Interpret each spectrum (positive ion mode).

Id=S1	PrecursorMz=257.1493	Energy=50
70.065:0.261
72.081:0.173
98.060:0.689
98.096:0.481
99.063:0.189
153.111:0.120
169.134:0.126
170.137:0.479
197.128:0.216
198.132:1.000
Ion C12H21N2O4+, likely [M+H]+ of C12H20N2O4; structure open. This scan alone may not settle the call. The spectrum may be mixed. Retention 280 s.
Assigned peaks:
  m/z 70.065 C4H8N+
  m/z 72.081 C4H10N+
  m/z 98.060 C5H8NO+
  m/z 98.096 C6H12N+
  m/z 169.134 C9H17N2O+ loss of C3H4O3
  m/z 197.128 C10H17N2O2+ loss of C2H4O2
Chance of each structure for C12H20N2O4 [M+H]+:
  CCC(C)C(NC(=O)CN1CCCC1=O)C(=O)O (9%)
  CC(C)CC(NC(=O)C1CCCN1C=O)C(=O)O (in silico) (5%)
  CCC(C)C(NC(=O)C1CCCN1C=O)C(=O)O (in silico) (5%)
  CC(C)CC(NC(=O)CN1CCCC1=O)C(=O)O (3%)
  other (78%)

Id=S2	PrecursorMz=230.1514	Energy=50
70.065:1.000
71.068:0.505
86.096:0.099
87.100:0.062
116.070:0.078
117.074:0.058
Low-mass fragments fit 116.070 C5H10NO2+, 86.096 C5H12N+, 70.065 C4H8N+. No formula scored well. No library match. The spectrum may be mixed. Retention 280 s.

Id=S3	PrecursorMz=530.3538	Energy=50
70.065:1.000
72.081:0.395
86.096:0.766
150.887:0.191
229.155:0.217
Low-mass fragments fit 86.096 C5H12N+, 72.081 C4H10N+, 70.065 C4H8N+. No formula scored well. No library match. Retention 280 s.

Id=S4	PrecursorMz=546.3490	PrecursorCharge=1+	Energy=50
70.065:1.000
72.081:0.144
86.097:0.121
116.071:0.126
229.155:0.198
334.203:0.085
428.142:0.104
Low-mass fragments fit 116.071 C5H10NO2+, 86.097 C5H12N+, 72.081 C4H10N+, 70.065 C4H8N+. No formula scored well. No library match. Retention 281 s.

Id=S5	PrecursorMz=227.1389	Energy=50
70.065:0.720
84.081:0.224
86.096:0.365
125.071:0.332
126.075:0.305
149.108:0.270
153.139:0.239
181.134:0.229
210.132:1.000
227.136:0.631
Mass differences fit CH2O2 to 181.134, C2H2O3 to 153.139. Low-mass fragments fit 153.139 C9H17N2+, 149.108 C9H13N2+, 125.071 C6H9N2O+, 86.096 C5H12N+, 84.081 C5H10N+, 70.065 C4H8N+. No formula scored well. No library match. Retention 281 s.

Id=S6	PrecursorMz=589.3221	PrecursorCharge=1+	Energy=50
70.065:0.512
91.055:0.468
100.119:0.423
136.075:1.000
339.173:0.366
[2M+H]+ of C15H22N2O4; probably H-Tyr-Leu-OH, CC(C)CC(NC(=O)C(N)Cc1ccc(O)cc1)C(=O)O or a near isomer. This ion alone may not settle the call. Retention 281 s.
Assigned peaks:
  m/z 70.065 C4H8N+
  m/z 91.055 C7H7+
  m/z 136.075 C8H10NO+

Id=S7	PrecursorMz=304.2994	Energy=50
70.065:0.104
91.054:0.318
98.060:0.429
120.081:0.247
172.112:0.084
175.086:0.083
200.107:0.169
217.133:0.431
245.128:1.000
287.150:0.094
Best ion formula, uncertain: C21H38N+. Much of the strong signal is not assigned to this ion. The spectrum may be mixed. Retention 281 s.

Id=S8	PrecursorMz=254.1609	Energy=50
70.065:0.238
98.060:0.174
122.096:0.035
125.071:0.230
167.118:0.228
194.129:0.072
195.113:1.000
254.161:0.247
[M+H]+ of C11H19N5O2; a weak lead is Verpacamide A, NC(N)=NCCCC1NC(=O)C2CCCN2C1=O or something close to it. Class: Carboxylic acids and derivatives. Retention 282 s.
Assigned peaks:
  m/z 70.065 C4H8N+
  m/z 98.060 C5H8NO+
  m/z 125.071 C6H9N2O+
  m/z 167.118 C9H15N2O+ loss of C2H5N3O
  m/z 194.129 C10H16N3O+ loss of CH4N2O
  m/z 195.113 C10H15N2O2+ loss of CH5N3
  m/z 254.161 precursor
Chance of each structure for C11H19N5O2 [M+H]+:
  Verpacamide A, NC(N)=NCCCC1NC(=O)C2CCCN2C1=O (59%)
  other (41%)

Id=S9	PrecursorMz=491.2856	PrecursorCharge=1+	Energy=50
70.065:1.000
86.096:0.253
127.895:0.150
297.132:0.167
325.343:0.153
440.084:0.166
Ion C25H39N4O6+, likely [M+H]+ of C25H38N4O6; structure open. This scan alone may not settle the call. Retention 282 s.
Assigned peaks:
  m/z 70.065 C4H8N+
  m/z 86.096 C5H12N+
  m/z 297.132 C13H19N3O5+•
Chance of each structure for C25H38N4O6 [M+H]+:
  CC(C)CC(NC(=O)C(N)C(C)C)C(=O)N1CCCC1C(=O)NC(Cc1ccc(O)cc1)C(=O)O (in silico) (7%)
  CCC(C)C(NC(=O)C(N)C(C)C)C(=O)N1CCCC1C(=O)NC(Cc1ccc(O)cc1)C(=O)O (in silico) (4%)
  other (89%)

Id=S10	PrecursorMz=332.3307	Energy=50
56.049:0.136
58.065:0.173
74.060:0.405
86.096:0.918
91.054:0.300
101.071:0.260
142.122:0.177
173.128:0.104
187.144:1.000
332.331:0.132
Best ion formula, uncertain: C23H42N+. Much of the strong signal is not assigned to this ion. The spectrum may be mixed. Retention 282 s.

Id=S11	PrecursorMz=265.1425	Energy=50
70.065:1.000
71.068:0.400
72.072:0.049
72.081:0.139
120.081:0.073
Low-mass fragments fit 120.081 C8H10N+, 72.081 C4H10N+, 70.065 C4H8N+. No formula scored well. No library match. Retention 282 s.

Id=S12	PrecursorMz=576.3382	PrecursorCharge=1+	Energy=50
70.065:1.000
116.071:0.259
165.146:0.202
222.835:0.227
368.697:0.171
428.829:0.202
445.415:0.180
Ion C29H46N5O7+, likely [M+H]+ of C29H45N5O7; structure open. This scan alone may not settle the call. Retention 282 s.
Assigned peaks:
  m/z 70.065 C4H8N+
  m/z 116.071 C5H10NO2+

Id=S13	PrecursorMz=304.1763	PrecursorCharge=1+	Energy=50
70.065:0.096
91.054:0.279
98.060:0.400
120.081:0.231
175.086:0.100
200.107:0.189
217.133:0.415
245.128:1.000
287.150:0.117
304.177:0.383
[M+H]+ of C15H21N5O2; probably N=C(N)NCCCC1NC(=O)C(Cc2ccccc2)NC1=O or a near isomer. Class: Carboxylic acids and derivatives. Retention 282 s.
Assigned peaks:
  m/z 70.065 C4H8N+
  m/z 91.054 C7H7+
  m/z 98.060 C5H8NO+
  m/z 120.081 C8H10N+
  m/z 175.086 C10H11N2O+
  m/z 200.107 C13H14NO+
  m/z 217.133 C13H17N2O+ loss of C2H5N3O
  m/z 245.128 C14H17N2O2+ loss of CH5N3
  m/z 287.150 C15H19N4O2+ loss of NH3
  m/z 304.177 precursor
Chance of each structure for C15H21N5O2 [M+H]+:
  N=C(N)NCCCC1NC(=O)C(Cc2ccccc2)NC1=O (77%)
  other (23%)

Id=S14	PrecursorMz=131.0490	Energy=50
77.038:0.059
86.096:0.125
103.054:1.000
Mass differences fit CO to 103.054. Low-mass fragments fit 103.054 C8H7+, 77.038 C6H5+. No formula scored well. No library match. Retention 283 s.

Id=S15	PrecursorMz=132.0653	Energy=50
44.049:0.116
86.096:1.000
Best ion formula, uncertain: C5H10NO3+. Much of the strong signal is not assigned to this ion. The spectrum may be mixed. Retention 283 s.

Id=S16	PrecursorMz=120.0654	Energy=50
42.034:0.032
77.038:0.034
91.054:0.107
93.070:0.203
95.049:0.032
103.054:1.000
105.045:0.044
The ion is C4H10NO3+. This scan alone may not settle the call. The spectrum may be mixed. Retention 283 s.

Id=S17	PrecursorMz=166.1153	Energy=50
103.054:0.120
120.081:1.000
No formula scored well. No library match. The spectrum may be mixed. Retention 283 s.

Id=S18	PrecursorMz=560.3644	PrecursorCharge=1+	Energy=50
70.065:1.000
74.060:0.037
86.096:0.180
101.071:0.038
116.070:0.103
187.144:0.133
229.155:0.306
Best ion formula, uncertain: C26H50N5O8+. This ion alone may not settle the call. Retention 283 s.
Assigned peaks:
  m/z 70.065 C4H8N+
  m/z 86.096 C5H12N+
  m/z 116.070 C5H10NO2+
  m/z 187.144 C9H19N2O2+
  m/z 229.155 C11H21N2O3+

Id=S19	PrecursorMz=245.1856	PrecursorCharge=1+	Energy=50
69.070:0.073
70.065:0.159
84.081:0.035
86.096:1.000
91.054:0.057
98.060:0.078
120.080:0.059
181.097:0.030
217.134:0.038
[M+H]+ of C12H24N2O3; a weak lead is H-Leu-Ile-OH, CCC(C)C(NC(=O)C(N)CC(C)C)C(=O)O or something close to it. Retention 283 s.
Assigned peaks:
  m/z 69.070 C5H9+
  m/z 70.065 C4H8N+
  m/z 86.096 C5H12N+
  m/z 91.054 C7H7+
  m/z 98.060 C5H8NO+
  m/z 120.080 C8H10N+

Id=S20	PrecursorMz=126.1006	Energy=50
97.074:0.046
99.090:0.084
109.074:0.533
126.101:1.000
Mass differences fit NH3 to 109.074, HCN to 99.090. No formula scored well. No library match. Retention 284 s.

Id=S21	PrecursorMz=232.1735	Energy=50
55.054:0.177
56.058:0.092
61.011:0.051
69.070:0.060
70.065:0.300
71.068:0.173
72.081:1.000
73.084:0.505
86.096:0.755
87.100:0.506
[M+H]+ of C11H22N2O3; a weak lead is ValylIsoleucine, CCC(C)C(NC(=O)C(N)C(C)C)C(=O)O or something close to it. Class: Carboxylic acids and derivatives. The selected precursor is its M+1 isotope peak. Retention 284 s.

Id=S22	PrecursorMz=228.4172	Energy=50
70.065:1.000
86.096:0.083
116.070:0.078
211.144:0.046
No formula scored well. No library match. The spectrum may be mixed. Retention 284 s.

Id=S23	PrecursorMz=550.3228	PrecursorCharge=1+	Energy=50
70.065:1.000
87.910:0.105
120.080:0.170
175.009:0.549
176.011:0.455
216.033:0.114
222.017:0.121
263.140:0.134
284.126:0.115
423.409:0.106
Low-mass fragments fit 120.080 C8H10N+, 70.065 C4H8N+. No formula scored well. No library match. Retention 285 s.

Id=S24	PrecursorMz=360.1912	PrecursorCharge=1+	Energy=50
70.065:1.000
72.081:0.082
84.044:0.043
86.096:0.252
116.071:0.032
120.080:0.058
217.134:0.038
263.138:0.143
[M+H]+ of C19H25N3O4; probably Pro-Pro-Phe, O=C(O)C(Cc1ccccc1)NC(=O)C1CCCN1C(=O)C1CCCN1 or a near isomer. Retention 285 s.
Assigned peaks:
  m/z 70.065 C4H8N+
  m/z 72.081 C4H10N+
  m/z 84.044 C4H6NO+
  m/z 86.096 C5H12N+
  m/z 120.080 C8H10N+
  m/z 263.138 C14H19N2O3+ loss of C5H7NO
Chance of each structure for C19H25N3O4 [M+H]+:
  Pro-Pro-Phe, O=C(O)C(Cc1ccccc1)NC(=O)C1CCCN1C(=O)C1CCCN1 (73%)
  other (27%)

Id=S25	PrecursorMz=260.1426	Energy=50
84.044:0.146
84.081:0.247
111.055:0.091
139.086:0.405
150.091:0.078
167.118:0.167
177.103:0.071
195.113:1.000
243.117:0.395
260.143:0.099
Ion C11H22N3O2S+, likely [M+H]+ of C11H21N3O2S; structure open. Retention 285 s.
Assigned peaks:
  m/z 84.044 C4H6NO+
  m/z 84.081 C5H10N+
  m/z 111.055 C5H7N2O+
  m/z 139.086 C7H11N2O+
  m/z 150.091 C9H12NO+
  m/z 167.118 C9H15N2O+ loss of C2H7NOS
  m/z 177.103 C10H13N2O+ loss of CH9NOS
  m/z 195.113 C10H15N2O2+ loss of CH7NS
  m/z 243.117 C11H19N2O2S+ loss of NH3
  m/z 260.143 precursor

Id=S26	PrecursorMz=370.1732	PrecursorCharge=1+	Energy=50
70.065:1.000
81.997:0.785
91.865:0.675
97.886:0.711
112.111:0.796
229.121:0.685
The ion is C15H29KN3O5+. This ion alone may not settle the call. Retention 285 s.

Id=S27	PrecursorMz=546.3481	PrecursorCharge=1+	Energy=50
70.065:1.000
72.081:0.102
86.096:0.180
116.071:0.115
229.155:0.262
Low-mass fragments fit 86.096 C5H12N+, 72.081 C4H10N+, 70.065 C4H8N+. No formula scored well. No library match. Retention 286 s.

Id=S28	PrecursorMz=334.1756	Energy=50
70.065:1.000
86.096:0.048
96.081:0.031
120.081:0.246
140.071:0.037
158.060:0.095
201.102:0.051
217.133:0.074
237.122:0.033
[M+H]+ of C17H23N3O4; a weak lead is Pro-Phe-Ala, CC(NC(=O)C(Cc1ccccc1)NC(=O)C1CCCN1)C(=O)O or something close to it. Retention 286 s.
Assigned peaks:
  m/z 70.065 C4H8N+
  m/z 86.096 C5H12N+
  m/z 120.081 C8H10N+
  m/z 158.060 C10H8NO+
  m/z 201.102 C12H13N2O+
  m/z 217.133 C13H17N2O+
Chance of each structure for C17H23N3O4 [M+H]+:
  Pro-Phe-Ala, CC(NC(=O)C(Cc1ccccc1)NC(=O)C1CCCN1)C(=O)O (68%)
  other (32%)

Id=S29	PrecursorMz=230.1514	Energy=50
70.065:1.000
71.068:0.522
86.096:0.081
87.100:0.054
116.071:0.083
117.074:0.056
Low-mass fragments fit 116.071 C5H10NO2+, 86.096 C5H12N+, 70.065 C4H8N+. No formula scored well. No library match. The spectrum may be mixed. Retention 286 s.

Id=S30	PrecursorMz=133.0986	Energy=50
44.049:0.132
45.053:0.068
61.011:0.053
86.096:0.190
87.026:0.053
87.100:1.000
Low-mass fragments fit 86.096 C5H12N+, 44.049 C2H6N+. No formula scored well. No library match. The spectrum may be mixed. Retention 286 s.

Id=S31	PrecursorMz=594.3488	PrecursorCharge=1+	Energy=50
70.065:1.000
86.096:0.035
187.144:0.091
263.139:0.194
Best ion formula, uncertain: C29H48N5O8+. Retention 286 s.
Assigned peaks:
  m/z 70.065 C4H8N+
  m/z 187.144 C9H19N2O2+
  m/z 263.139 C14H19N2O3+

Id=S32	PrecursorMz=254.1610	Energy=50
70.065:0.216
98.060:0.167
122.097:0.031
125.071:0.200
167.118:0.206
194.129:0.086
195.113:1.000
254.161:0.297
[M+H]+ of C11H19N5O2; a weak lead is Verpacamide A, NC(N)=NCCCC1NC(=O)C2CCCN2C1=O or something close to it. Retention 286 s.
Assigned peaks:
  m/z 70.065 C4H8N+
  m/z 98.060 C5H8NO+
  m/z 125.071 C6H9N2O+
  m/z 167.118 C9H15N2O+ loss of C2H5N3O
  m/z 194.129 C10H16N3O+ loss of CH4N2O
  m/z 195.113 C10H15N2O2+ loss of CH5N3
  m/z 254.161 precursor
Chance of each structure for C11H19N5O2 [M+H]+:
  Verpacamide A, NC(N)=NCCCC1NC(=O)C2CCCN2C1=O (59%)
  other (41%)

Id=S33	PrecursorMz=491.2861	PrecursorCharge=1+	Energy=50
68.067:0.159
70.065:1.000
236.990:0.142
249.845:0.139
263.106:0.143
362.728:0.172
Ion C25H39N4O6+, likely [M+H]+ of C25H38N4O6; structure open. This scan alone may not settle the call. Retention 286 s.
Assigned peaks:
  m/z 70.065 C4H8N+
  m/z 263.106 C18H15O2+
Chance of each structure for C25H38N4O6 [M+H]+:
  CC(C)CC(NC(=O)C(N)C(C)C)C(=O)N1CCCC1C(=O)NC(Cc1ccc(O)cc1)C(=O)O (in silico) (7%)
  CCC(C)C(NC(=O)C(N)C(C)C)C(=O)N1CCCC1C(=O)NC(Cc1ccc(O)cc1)C(=O)O (in silico) (4%)
  other (89%)

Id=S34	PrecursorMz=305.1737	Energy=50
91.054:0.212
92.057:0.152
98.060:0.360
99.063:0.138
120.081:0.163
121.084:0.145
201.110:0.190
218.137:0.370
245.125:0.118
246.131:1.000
Low-mass fragments fit 120.081 C8H10N+, 98.060 C5H8NO+, 91.054 C7H7+. No formula scored well. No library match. The spectrum may be mixed. Retention 286 s.

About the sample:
Species: Escherichia coli
MS platform: Thermo Orbitrap Exploris 240
This injection: material: culture supernatant; time: 2 h; dose: 4x MIC; strain: clinical isolate
Project: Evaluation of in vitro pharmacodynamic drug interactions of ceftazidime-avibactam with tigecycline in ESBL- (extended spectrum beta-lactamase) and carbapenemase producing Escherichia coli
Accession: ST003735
